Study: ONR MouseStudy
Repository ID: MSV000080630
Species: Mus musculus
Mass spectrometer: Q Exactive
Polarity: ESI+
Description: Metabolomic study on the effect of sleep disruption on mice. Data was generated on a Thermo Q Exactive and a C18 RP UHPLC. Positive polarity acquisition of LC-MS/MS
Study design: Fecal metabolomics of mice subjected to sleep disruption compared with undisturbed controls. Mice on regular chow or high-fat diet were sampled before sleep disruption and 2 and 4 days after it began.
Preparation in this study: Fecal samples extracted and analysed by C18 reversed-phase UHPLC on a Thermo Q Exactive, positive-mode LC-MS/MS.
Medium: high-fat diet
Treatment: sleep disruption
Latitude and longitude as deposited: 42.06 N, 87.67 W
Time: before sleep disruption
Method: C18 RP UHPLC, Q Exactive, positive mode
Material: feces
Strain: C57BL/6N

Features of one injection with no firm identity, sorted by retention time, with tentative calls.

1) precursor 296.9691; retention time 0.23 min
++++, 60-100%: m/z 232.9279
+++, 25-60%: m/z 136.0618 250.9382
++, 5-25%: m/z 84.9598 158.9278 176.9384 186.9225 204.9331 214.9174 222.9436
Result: Likely inorganic or metal-containing ion.

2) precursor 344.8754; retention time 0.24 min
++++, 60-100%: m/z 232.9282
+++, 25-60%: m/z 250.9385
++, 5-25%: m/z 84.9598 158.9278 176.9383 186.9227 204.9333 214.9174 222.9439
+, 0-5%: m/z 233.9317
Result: Likely inorganic or metal-containing ion.

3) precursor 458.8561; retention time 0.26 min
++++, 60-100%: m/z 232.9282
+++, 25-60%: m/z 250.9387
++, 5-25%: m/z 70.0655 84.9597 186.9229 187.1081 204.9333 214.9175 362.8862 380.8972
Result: Likely inorganic or metal-containing ion.

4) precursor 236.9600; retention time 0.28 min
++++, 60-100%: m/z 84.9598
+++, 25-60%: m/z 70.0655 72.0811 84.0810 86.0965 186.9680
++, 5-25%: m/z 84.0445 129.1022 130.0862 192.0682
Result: Not annotated.

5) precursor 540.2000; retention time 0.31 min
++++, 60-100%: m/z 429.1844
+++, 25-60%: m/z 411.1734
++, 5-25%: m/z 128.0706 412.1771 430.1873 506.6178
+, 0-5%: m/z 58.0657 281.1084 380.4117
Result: Tentative formulas, best first: C32H30NO7+ (score 0.21, explains 80%).

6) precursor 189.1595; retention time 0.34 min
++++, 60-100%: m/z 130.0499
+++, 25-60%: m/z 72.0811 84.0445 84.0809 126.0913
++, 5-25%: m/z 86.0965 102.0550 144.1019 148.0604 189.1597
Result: Composition C9H21N2O2+; not identified further.
Assigned peaks: 189.1597: C9H21N2O2+ (precursor); 144.1019: C7H14NO2+; 126.0913: C7H12NO+; 102.0550: C4H8NO2+; 86.0965: C5H12N+; 84.0809: C5H10N+; 84.0445: C4H6NO+; 72.0811: C4H10N+

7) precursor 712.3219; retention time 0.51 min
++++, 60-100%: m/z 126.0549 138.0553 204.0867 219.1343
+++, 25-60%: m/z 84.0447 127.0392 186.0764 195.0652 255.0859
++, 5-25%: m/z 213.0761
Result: Small ions: 138.0553 C7H8NO2+, 84.0447 C4H6NO+. Possible markers: 84.0447 (glutamate or glutamine fragment).

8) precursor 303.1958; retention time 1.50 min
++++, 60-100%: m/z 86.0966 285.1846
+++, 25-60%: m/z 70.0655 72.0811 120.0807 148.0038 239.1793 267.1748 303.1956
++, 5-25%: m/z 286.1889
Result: Neutral losses: H2O to 285.1846, 2 H2O to 267.1748, CH2O2 + H2O to 239.1793. Small ions: 86.0966 C5H12N+, 72.0811 C4H10N+, 70.0655 C4H8N+. Possible markers: 86.0966 (leucine or isoleucine immonium), 70.0655 (proline immonium).

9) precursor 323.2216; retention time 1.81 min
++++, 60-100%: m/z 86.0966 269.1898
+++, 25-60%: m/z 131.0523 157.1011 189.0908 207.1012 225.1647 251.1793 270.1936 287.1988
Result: Neutral losses: 3 H2O to 269.1898. Small ions: 86.0966 C5H12N+. Possible markers: 86.0966 (leucine or isoleucine immonium).

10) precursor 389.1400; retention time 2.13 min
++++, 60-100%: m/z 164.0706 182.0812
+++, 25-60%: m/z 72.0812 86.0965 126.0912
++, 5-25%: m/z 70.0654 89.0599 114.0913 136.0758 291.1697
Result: Small ions: 89.0599 C4H9O2+, 86.0965 C5H12N+, 72.0812 C4H10N+, 70.0654 C4H8N+. Possible markers: 89.0599 (polyethylene glycol unit), 86.0965 (leucine or isoleucine immonium), 70.0654 (proline immonium).

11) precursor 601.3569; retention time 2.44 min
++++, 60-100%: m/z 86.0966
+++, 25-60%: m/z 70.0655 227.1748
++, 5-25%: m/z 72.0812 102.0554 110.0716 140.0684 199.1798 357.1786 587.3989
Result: Small ions: 102.0554 C4H8NO2+, 86.0966 C5H12N+, 72.0812 C4H10N+, 70.0655 C4H8N+. Possible markers: 86.0966 (leucine or isoleucine immonium), 70.0655 (proline immonium).

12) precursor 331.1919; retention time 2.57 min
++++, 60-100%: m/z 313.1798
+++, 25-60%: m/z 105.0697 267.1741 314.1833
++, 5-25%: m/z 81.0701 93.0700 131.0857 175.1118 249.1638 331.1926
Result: Tentative composition C20H27O4+.
Assigned peaks: 331.1926: C20H27O4+ (precursor); 313.1798: C20H25O3+; 267.1741: C19H23O+; 249.1638: C19H21+; 175.1118: C12H15O+; 131.0857: C10H11+; 105.0697: C8H9+; 93.0700: C7H9+; 81.0701: C6H9+

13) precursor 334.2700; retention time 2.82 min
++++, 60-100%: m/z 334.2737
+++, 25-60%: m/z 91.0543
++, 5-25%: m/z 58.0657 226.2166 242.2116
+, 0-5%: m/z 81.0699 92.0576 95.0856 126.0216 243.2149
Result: Small ions: 95.0856 C7H11+, 91.0543 C7H7+, 81.0699 C6H9+, 58.0657 C3H8N+. Possible markers: 91.0543 (benzyl or tropylium). Tentative formulas, best first: C16H36N3O4+ (score 0.12, explains 91%).

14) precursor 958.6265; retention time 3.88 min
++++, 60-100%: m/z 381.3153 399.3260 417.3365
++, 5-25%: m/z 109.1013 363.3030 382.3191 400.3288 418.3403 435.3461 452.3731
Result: Small ions: 109.1013 C8H13+.

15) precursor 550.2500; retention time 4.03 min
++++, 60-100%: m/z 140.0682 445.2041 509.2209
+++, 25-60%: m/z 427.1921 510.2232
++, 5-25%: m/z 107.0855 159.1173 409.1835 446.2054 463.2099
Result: Small ions: 159.1173 C12H15+, 107.0855 C8H11+.
